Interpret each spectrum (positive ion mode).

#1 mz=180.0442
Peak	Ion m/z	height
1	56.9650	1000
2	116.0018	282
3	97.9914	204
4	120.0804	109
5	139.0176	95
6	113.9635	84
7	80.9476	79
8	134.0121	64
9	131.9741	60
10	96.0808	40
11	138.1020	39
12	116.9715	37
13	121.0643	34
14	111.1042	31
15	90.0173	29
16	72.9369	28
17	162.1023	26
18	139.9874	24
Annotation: Probably not a sample metabolite as such: calcium adduct ion, CaC6H10N3O+. Estimated probability 0.77. RT = 496 s

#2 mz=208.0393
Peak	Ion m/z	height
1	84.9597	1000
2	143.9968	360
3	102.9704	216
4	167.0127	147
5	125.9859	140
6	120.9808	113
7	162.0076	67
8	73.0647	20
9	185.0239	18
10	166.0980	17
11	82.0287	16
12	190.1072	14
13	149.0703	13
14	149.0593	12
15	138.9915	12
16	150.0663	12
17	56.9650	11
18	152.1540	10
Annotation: Probably not a sample metabolite as such: calcium adduct ion, CaC7H10N3O2+. Estimated probability 0.80. RT = 499 s

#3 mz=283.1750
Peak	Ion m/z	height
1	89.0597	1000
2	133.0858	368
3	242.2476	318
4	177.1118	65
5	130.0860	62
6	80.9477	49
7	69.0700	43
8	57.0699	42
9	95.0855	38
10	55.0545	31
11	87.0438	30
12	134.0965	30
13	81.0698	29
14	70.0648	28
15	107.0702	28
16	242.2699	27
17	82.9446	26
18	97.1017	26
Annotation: Likely Hexaethylene glycol, OCCOCCOCCOCCOCCOCCO (C12H26O7, [M+H]+). Likely class: Organooxygen compounds. Estimated probability 0.82. RT = 502 s.
Peak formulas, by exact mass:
57.0699 C4H9+
69.0700 C5H9+
89.0597 C4H9O2+
133.0858 C6H13O3+
177.1118 C8H17O4+
Candidates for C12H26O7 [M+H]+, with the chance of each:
Hexaethylene glycol, OCCOCCOCCOCCOCCOCCO: 0.82
other: 0.18

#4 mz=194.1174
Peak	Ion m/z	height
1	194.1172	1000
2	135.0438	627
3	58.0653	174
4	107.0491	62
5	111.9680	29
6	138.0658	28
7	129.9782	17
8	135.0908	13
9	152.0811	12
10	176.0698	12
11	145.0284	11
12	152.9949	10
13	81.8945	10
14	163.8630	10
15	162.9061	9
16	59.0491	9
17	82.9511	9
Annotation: Tentatively (4-carboxyphenyl)methyl-trimethylazanium, C[N+](C)(C)Cc1ccc(C(=O)O)cc1 or a related isomer (C11H16NO2, [M]+). Estimated probability 0.52. RT = 502 s.
Peak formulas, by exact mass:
58.0653 C3H8N+
107.0491 C7H7O+ (loss of C4H9NO)
135.0438 C8H7O2+ (loss of C3H9N)
194.1172 precursor
Candidates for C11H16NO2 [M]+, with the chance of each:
(4-carboxyphenyl)methyl-trimethylazanium, C[N+](C)(C)Cc1ccc(C(=O)O)cc1: 0.35
(3-carboxyphenyl)methyl-trimethylazanium, C[N+](C)(C)Cc1cccc(C(=O)O)c1: 0.06
other: 0.59

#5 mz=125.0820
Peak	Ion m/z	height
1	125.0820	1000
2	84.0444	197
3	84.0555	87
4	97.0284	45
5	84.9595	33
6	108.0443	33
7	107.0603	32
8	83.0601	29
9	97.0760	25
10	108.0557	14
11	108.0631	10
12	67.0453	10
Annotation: Fragments with one fitting formula: 108.0557 C5H6N3+, 97.0760 C5H9N2+, 84.0555 C3H6N3+, 84.0444 C4H6NO+, 83.0601 C4H7N2+. RT = 511 s

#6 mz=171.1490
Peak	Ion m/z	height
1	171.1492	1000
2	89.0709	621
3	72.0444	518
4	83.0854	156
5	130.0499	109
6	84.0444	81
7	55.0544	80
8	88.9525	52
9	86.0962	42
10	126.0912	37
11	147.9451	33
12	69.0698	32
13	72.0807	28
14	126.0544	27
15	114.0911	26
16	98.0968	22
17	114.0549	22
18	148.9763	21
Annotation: Likely formula C9H18N2O ([M+H]+, ion C9H19N2O+). Estimated probability 0.89. RT = 516 s.
Peak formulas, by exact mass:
55.0544 C4H7+
69.0698 C5H9+
72.0444 C3H6NO+ (loss of C6H13N)
72.0807 C4H10N+ (loss of C5H9NO)
83.0854 C6H11+ (loss of C3H8N2O)
84.0444 C4H6NO+ (loss of C5H13N)
86.0962 C5H12N+ (loss of C4H7NO)
89.0709 C3H9N2O+ (loss of C6H10)
114.0911 C6H12NO+ (loss of C3H7N)
126.0912 C7H12NO+ (loss of C2H7N)
171.1492 precursor

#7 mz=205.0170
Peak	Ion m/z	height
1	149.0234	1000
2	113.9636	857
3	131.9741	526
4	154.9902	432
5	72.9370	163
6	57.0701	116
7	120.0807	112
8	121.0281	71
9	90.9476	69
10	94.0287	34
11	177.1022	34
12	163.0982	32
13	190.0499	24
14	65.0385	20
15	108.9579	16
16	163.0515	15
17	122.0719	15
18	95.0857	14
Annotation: No confident match or formula. RT = 518 s

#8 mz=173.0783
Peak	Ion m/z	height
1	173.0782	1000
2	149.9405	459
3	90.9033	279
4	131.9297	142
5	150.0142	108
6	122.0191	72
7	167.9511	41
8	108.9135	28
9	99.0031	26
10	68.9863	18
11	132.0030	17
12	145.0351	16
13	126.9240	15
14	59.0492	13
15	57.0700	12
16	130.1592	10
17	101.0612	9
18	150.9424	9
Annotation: Tentative composition C6H14NaO4+. This spectrum alone may not be enough to confirm it. RT = 519 s

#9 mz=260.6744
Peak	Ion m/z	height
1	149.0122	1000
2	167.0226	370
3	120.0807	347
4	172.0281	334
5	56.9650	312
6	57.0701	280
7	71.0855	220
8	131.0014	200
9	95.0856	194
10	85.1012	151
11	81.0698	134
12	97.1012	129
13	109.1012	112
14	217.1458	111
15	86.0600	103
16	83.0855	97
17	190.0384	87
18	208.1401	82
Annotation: Fragments with one fitting formula: 57.0701 C4H9+. RT = 527 s

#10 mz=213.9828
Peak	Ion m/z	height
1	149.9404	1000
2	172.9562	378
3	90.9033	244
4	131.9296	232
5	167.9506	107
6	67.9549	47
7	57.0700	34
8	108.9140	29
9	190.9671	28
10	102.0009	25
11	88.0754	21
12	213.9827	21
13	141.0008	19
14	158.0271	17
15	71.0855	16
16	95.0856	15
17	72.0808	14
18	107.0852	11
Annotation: Reads as inorganic or metal-containing ion. Estimated probability 0.80. RT = 533 s

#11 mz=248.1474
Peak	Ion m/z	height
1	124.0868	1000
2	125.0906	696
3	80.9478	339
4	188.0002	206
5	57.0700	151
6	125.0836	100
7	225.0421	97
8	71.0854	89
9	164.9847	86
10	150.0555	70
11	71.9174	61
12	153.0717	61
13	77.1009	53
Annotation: Fragments with one fitting formula: 124.0868 C6H10N3+, 71.0854 C5H11+, 57.0700 C4H9+. RT = 533 s

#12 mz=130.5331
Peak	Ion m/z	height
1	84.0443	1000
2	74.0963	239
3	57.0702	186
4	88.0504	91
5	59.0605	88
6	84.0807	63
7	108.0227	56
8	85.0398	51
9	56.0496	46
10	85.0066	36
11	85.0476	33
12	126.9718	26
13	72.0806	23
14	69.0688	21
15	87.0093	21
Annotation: Unknown. RT = 535 s

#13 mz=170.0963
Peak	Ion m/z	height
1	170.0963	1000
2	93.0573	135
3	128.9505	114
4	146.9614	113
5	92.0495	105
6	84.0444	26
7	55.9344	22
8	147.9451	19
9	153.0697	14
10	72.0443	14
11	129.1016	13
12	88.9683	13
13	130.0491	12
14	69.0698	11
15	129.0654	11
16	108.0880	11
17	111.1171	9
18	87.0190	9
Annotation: The ion is C12H12N+. RT = 539 s

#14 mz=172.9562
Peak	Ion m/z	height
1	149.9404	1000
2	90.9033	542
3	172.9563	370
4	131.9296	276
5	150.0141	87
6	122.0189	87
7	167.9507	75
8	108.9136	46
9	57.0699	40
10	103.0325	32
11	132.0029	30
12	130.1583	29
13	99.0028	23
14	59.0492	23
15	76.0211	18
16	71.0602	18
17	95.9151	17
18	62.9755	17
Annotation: Reads as inorganic or metal-containing ion. Estimated probability 0.80. RT = 543 s

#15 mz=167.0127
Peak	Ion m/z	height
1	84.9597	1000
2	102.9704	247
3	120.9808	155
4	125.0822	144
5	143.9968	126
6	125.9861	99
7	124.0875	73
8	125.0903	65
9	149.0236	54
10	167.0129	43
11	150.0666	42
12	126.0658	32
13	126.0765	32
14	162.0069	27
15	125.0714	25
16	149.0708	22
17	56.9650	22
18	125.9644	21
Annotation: Reads as inorganic or metal-containing ion. Estimated probability 0.80. RT = 550 s

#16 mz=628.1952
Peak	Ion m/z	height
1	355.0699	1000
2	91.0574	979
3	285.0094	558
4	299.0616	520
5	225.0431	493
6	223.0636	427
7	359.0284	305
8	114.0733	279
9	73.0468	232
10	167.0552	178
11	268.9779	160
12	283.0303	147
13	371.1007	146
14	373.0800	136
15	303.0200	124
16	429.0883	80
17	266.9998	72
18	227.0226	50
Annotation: Reads as siloxane background ion. Estimated probability 0.95. RT = 552 s

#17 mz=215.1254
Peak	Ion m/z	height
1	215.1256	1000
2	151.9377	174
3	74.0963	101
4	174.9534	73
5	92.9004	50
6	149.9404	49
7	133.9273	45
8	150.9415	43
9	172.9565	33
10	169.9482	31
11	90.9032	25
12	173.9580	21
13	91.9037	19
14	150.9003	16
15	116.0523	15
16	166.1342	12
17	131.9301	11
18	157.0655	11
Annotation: Fragments with one fitting formula: 166.1342 C9H16N3+, 74.0963 C4H12N+. RT = 552 s

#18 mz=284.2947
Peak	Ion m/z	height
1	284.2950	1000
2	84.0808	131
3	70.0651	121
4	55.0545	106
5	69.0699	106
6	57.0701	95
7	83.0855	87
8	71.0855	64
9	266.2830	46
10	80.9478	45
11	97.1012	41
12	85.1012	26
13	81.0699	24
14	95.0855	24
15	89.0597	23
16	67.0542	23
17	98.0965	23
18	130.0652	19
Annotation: Likely formula C18H37NO ([M+H]+, ion C18H38NO+). Estimated probability 0.89. RT = 563 s.
Peak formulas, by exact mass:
55.0545 C4H7+
57.0701 C4H9+
67.0542 C5H7+
69.0699 C5H9+
70.0651 C4H8N+
71.0855 C5H11+
81.0699 C6H9+
83.0855 C6H11+
84.0808 C5H10N+
85.1012 C6H13+
95.0855 C7H11+
97.1012 C7H13+
98.0965 C6H12N+
284.2950 precursor
Candidates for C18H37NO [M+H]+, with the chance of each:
N-octadecylidenehydroxylamine, CCCCCCCCCCCCCCCCCC=NO: 0.18
other: 0.82

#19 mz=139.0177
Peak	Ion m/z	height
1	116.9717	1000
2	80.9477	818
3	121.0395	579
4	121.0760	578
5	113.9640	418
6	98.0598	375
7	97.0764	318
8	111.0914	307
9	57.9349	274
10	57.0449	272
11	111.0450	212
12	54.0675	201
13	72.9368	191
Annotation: Fragments with one fitting formula: 57.0449 C2H5N2+. RT = 567 s

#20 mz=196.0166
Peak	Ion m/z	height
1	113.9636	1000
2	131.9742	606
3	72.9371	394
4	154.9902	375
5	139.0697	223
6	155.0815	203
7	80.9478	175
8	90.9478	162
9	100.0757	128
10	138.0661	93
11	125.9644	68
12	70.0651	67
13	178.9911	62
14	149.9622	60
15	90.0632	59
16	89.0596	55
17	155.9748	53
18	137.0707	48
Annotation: Probably not a sample metabolite as such: iron adduct ion, FeC6H10N3O+. Estimated probability 0.91. RT = 569 s

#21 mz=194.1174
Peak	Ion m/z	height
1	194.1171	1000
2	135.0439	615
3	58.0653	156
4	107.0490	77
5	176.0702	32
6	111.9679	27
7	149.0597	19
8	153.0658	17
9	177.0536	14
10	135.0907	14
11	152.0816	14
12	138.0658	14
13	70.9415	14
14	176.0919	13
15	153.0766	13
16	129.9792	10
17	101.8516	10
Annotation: Tentatively (4-carboxyphenyl)methyl-trimethylazanium, C[N+](C)(C)Cc1ccc(C(=O)O)cc1 or a related isomer (C11H16NO2, [M]+). Estimated probability 0.52. RT = 580 s.
Peak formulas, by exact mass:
58.0653 C3H8N+
107.0490 C7H7O+ (loss of C4H9NO)
135.0439 C8H7O2+ (loss of C3H9N)
194.1171 precursor
Candidates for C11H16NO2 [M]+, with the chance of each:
(4-carboxyphenyl)methyl-trimethylazanium, C[N+](C)(C)Cc1ccc(C(=O)O)cc1: 0.35
(3-carboxyphenyl)methyl-trimethylazanium, C[N+](C)(C)Cc1cccc(C(=O)O)c1: 0.06
other: 0.59

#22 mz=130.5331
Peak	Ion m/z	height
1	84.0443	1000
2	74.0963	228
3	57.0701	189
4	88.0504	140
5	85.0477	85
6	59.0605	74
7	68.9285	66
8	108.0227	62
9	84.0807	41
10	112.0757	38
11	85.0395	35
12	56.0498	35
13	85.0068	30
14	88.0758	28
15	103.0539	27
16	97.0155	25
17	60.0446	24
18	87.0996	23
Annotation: No confident match or formula. RT = 591 s

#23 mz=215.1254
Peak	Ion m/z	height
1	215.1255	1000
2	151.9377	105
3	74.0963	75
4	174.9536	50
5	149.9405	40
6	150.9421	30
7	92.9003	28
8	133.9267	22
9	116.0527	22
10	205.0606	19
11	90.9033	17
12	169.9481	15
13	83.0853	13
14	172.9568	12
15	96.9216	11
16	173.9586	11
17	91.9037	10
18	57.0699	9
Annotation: Fragments with one fitting formula: 74.0963 C4H12N+, 57.0699 C4H9+. RT = 592 s

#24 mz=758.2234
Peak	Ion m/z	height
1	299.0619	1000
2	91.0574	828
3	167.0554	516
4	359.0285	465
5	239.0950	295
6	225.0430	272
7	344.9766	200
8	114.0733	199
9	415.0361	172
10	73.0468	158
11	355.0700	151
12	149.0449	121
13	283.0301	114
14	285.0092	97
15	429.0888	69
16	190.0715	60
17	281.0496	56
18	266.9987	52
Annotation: Reads as siloxane background ion. Estimated probability 0.95. RT = 602 s

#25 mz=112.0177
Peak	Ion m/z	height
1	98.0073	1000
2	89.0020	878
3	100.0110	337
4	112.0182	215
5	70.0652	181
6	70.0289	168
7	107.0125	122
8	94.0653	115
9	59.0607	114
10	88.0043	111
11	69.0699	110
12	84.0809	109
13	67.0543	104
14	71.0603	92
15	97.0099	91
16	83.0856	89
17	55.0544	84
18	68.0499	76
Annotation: Unknown. RT = 616 s

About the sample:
MS platform: Q Exactive Plus
Sample: method: Q Exactive Plus, positive ESI; run type: blank
Project: 18 Bacterial Strains 03092020
